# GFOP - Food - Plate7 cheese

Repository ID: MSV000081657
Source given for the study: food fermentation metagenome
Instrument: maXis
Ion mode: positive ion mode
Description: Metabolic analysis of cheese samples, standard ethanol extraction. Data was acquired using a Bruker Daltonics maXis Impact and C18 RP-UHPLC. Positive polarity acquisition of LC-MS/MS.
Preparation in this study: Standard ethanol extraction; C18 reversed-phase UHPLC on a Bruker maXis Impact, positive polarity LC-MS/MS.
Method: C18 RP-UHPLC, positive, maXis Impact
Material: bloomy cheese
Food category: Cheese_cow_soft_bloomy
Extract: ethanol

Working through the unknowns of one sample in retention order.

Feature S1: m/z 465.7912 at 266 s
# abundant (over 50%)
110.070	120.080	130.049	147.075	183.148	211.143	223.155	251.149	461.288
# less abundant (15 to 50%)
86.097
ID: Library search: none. No formula scored well. By mass alone: 147.075 C5H11N2O3+, 130.049 C5H8NO3+, 120.080 C8H10N+, 110.070 C5H8N3+, 86.097 C5H12N+.

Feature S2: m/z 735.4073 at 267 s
# abundant (over 50%)
217.133 [C13H17N2O+]	245.128 [C14H17N2O2+]	263.139 [C14H19N2O3+]	360.192 [C19H26N3O4+]
# less abundant (15 to 50%)
136.075 [C8H10NO+]	185.165 [C10H21N2O+]	213.159 [C11H21N2O2+]	261.123 [C14H17N2O3+]	361.195	523.255 [C28H35N4O6+]
ID: Tentatively CC(C)CC(N)C(=O)NC(C(=O)NC(Cc1ccc(O)cc1)C(=O)N1CCCC1C(=O)NC(Cc1ccccc1)C(=O)N1CCCC1C(=O)O)C(C)C or a related isomer (C39H54N6O8, [M+H]+). Likely class: Polypeptides.
Possible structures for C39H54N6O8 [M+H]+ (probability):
  CC(C)CC(N)C(=O)NC(C(=O)NC(Cc1ccc(O)cc1)C(=O)N1CCCC1C(=O)NC(Cc1ccccc1)C(=O)N1CCCC1C(=O)O)C(C)C 38%
  CCC(C)C(NC(=O)C(N)C(C)C)C(=O)NC(Cc1ccc(O)cc1)C(=O)N1CCCC1C(=O)NC(Cc1ccccc1)C(=O)N1CCCC1C(=O)O (in silico) 3%
  something else 59%

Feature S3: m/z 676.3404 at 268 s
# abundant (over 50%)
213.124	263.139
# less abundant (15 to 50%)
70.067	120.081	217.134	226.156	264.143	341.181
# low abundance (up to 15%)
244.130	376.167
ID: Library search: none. No formula scored well. By mass alone: 120.081 C8H10N+.

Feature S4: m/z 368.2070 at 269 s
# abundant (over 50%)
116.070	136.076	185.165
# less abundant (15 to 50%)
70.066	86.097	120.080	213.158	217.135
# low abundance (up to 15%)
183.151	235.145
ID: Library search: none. No formula scored well. By mass alone: 120.080 C8H10N+, 116.070 C5H10NO2+, 86.097 C5H12N+.

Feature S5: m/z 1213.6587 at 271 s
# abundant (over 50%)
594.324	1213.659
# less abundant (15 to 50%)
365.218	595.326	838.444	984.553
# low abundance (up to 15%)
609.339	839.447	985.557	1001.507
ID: Best ion formula, uncertain: C61H89N12O14+.

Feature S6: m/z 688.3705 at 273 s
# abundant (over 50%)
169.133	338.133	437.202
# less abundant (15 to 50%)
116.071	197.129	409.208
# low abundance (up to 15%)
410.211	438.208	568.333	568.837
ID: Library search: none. No formula scored well. By mass alone: 116.071 C5H10NO2+.

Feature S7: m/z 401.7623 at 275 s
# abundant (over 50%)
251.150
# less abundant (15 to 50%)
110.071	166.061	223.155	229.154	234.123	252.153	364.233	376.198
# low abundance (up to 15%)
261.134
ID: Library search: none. No formula scored well. By mass alone: 110.071 C5H8N3+.

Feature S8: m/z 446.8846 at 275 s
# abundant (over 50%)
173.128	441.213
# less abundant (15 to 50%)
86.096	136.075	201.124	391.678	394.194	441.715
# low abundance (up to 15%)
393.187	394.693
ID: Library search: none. No formula scored well. By mass alone: 86.096 C5H12N+.

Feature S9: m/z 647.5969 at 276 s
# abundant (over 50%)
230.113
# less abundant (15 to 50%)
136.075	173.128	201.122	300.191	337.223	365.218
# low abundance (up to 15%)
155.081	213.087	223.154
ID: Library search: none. No formula scored well.

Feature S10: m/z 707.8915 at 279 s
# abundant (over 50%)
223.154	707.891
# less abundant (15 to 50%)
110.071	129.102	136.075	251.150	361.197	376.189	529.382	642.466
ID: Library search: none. No formula scored well.

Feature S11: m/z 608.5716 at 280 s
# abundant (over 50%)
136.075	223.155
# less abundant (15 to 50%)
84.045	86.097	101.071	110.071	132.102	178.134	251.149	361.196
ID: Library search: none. No formula scored well. By mass alone: 132.102 C6H14NO2+, 101.071 C4H9N2O+, 86.097 C5H12N+, 84.045 C4H6NO+.

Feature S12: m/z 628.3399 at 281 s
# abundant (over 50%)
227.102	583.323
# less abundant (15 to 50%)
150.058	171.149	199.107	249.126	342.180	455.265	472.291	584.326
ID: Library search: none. No formula scored well.

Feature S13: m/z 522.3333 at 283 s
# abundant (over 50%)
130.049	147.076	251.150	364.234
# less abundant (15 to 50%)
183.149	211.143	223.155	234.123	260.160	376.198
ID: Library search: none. No formula scored well. By mass alone: 147.076 C5H11N2O3+, 130.049 C5H8NO3+.

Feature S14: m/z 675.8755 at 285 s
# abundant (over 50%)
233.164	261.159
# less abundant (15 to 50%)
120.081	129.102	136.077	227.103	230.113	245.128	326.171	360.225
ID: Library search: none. No formula scored well. By mass alone: 120.081 C8H10N+.

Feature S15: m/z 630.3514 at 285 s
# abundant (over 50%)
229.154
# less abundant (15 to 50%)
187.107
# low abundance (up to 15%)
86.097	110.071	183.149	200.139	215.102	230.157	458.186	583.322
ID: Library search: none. No formula scored well. By mass alone: 110.071 C5H8N3+, 86.097 C5H12N+.

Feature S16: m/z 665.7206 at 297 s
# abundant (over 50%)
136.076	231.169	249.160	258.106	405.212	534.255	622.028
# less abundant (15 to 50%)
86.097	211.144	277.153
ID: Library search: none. No formula scored well. By mass alone: 86.097 C5H12N+.

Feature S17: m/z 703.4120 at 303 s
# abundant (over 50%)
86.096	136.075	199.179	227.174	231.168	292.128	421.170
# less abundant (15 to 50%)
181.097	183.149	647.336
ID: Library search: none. No formula scored well. By mass alone: 86.096 C5H12N+.

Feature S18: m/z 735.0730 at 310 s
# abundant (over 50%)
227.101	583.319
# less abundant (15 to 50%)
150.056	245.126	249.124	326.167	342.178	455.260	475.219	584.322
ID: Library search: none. No formula scored well.

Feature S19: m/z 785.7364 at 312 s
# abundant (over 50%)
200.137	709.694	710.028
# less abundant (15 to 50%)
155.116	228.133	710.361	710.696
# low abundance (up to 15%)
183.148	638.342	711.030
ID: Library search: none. No formula scored well.

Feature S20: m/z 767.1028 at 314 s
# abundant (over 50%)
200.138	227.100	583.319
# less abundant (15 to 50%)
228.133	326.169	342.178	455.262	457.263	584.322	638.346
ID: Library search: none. No formula scored well.

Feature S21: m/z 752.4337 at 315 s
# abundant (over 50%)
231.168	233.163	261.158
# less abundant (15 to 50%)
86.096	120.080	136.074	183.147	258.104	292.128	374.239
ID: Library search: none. No formula scored well. By mass alone: 120.080 C8H10N+, 86.096 C5H12N+.

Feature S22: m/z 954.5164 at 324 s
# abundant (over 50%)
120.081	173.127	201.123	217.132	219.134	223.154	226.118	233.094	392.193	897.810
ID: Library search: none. No formula scored well. By mass alone: 120.081 C8H10N+.

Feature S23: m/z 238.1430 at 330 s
# abundant (over 50%)
178.122 [C11H16NO+ (loss of C2H4O2)]
# less abundant (15 to 50%)
136.110	148.075 [C9H10NO+ (loss of C4H10O2)]
# low abundance (up to 15%)
109.064 [C7H9O+ (loss of C6H11NO2)]	121.088	137.094	149.081	150.129	179.126	238.143 [C13H20NO3+ precursor]
ID: Likely formula C13H19NO3 ([M+H]+, ion C13H20NO3+).

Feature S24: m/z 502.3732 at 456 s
# abundant (over 50%)
121.065 [C8H9O+]	133.085	165.090	247.205 [C17H27O+]	291.232	359.205 [C18H31O7+ (loss of C9H21N)]
# less abundant (15 to 50%)
89.061	147.078	177.113	209.117 [C12H17O3+]
ID: Tentatively CCCCCCCCCc1ccc(OCCOCCOCCOCCOCCOCCO)cc1 or a related isomer (C27H48O7, [M+NH4]+). Likely class: Benzene and substituted derivatives.
Possible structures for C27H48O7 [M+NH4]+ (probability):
  CCCCCCCCCc1ccc(OCCOCCOCCOCCOCCOCCO)cc1 37%
  CCCCCCC(C)(C)c1ccc(OCCOCCOCCOCCOCCOCCO)cc1 29%
  CCC(C)CCC(CC)c1ccc(OCCOCCOCCOCCOCCOCCO)cc1 4%
  something else 30%

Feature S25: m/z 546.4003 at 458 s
# abundant (over 50%)
133.085	247.206 [C17H27O+]	291.232 [C19H31O2+]
# less abundant (15 to 50%)
89.060	121.065 [C8H9O+]	165.090 [C10H13O2+]	177.113	292.234	403.233 [C20H35O8+ (loss of C9H21N)]	529.372 [C29H53O8+ (loss of NH3)]
ID: Tentatively CCCCCCCCCc1ccc(OCCOCCOCCOCCOCCOCCOCCO)cc1 or a related isomer (C29H52O8, [M+NH4]+). Likely class: Benzene and substituted derivatives.
Possible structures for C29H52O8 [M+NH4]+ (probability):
  CCCCCCCCCc1ccc(OCCOCCOCCOCCOCCOCCOCCO)cc1 22%
  CCCCCCC(C)(C)c1ccc(OCCOCCOCCOCCOCCOCCOCCO)cc1 18%
  something else 60%

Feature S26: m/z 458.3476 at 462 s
# abundant (over 50%)
121.064 [C8H9O+]	165.090 [C10H13O2+]	247.205 [C17H27O+]	315.179 [C16H27O6+ (loss of C9H21N)]
# less abundant (15 to 50%)
89.061	133.086	147.080 [C10H11O+]	209.116 [C12H17O3+]	248.209	291.231
ID: Tentatively CCCCCCCCCc1ccc(OCCOCCOCCOCCOCCO)cc1 or a related isomer (C25H44O6, [M+NH4]+). Likely class: Benzene and substituted derivatives.
Possible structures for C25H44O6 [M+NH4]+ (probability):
  CCCCCCC(C)(C)c1ccc(OCCOCCOCCOCCOCCO)cc1 28%
  CCCCCCCCCc1ccc(OCCOCCOCCOCCOCCO)cc1 14%
  something else 58%

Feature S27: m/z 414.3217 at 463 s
# abundant (over 50%)
121.065 [C8H9O+]
# less abundant (15 to 50%)
133.088	147.082	165.091 [C10H13O2+]	247.203	271.154 [C14H23O5+ (loss of C9H21N)]
# low abundance (up to 15%)
71.087	122.067	149.095 [C10H13O+]	209.117 [C12H17O3+]
ID: Likely formula C23H40O5 ([M+NH4]+, ion C23H44NO5+).
Possible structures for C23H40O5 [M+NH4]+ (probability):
  CCCCCCC(C)(C)c1ccc(OCCOCCOCCOCCO)cc1 30%
  something else 70%

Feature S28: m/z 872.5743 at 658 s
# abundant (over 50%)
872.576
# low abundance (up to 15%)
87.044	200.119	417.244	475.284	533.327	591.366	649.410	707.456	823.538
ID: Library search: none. No formula scored well. By mass alone: 87.044 C4H7O2+.

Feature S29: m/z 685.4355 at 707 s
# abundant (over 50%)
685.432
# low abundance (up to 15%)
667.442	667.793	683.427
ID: Ion formula C42H63NaO4P+; adduct and structure open. This ion alone may not settle the call.

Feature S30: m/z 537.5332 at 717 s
# abundant (over 50%)
282.279 [C18H36NO+]
# less abundant (15 to 50%)
283.283	299.306 [C18H39N2O+]
# low abundance (up to 15%)
281.294 [C18H37N2+]	284.289	300.308	535.325	537.535 [C34H69N2O2+ precursor]
ID: Tentatively N-[2-(hexadecanoylamino)ethyl]hexadecanamide, CCCCCCCCCCCCCCCC(=O)NCCNC(=O)CCCCCCCCCCCCCCC or a related isomer (C34H68N2O2, [M+H]+). Likely class: Fatty Acyls.
Possible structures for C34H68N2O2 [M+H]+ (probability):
  N-[2-(hexadecanoylamino)ethyl]hexadecanamide, CCCCCCCCCCCCCCCC(=O)NCCNC(=O)CCCCCCCCCCCCCCC 68%
  something else 32%
